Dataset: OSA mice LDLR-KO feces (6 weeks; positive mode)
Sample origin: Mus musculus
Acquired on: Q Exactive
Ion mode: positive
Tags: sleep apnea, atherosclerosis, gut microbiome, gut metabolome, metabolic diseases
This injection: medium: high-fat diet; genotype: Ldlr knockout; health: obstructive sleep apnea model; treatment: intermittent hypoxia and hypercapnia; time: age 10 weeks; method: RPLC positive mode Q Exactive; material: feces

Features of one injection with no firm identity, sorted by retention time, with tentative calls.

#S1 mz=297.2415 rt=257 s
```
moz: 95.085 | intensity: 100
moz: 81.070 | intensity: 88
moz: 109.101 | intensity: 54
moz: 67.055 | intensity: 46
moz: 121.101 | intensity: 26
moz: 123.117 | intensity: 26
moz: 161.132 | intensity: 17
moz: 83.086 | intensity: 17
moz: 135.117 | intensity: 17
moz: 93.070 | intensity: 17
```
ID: A weak lead: FA 18:1;O2, C18H34O4, [M+H-H2O]+.
Fragment ions: 67.055 C5H7+; 81.070 C6H9+; 83.086 C6H11+; 93.070 C7H9+; 95.085 C7H11+; 109.101 C8H13+; 123.117 C9H15+; 135.117 C10H15+; 161.132 C12H17+

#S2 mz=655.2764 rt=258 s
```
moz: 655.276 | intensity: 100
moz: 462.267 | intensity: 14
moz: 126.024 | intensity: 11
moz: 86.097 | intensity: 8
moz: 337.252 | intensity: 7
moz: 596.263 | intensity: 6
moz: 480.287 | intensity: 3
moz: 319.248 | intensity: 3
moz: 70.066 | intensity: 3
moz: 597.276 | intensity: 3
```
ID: By mass alone: 86.097 C5H12N+, 70.066 C4H8N+.

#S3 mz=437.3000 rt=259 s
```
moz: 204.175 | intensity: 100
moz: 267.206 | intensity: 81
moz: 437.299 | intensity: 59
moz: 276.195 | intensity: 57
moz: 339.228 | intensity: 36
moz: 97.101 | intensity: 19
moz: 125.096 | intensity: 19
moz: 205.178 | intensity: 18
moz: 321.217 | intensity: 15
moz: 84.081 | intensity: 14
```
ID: Tentative composition C24H41N2O5+.
Fragment ions: 84.081 C5H10N+; 97.101 C7H13+; 125.096 C8H13O+; 204.175 C14H22N+; 267.206 C15H27N2O2+; 276.195 C17H26NO2+; 321.217 C18H29N2O3+; 339.228 C18H31N2O4+ (C6H10O lost); 437.299 C24H41N2O5+ (precursor)
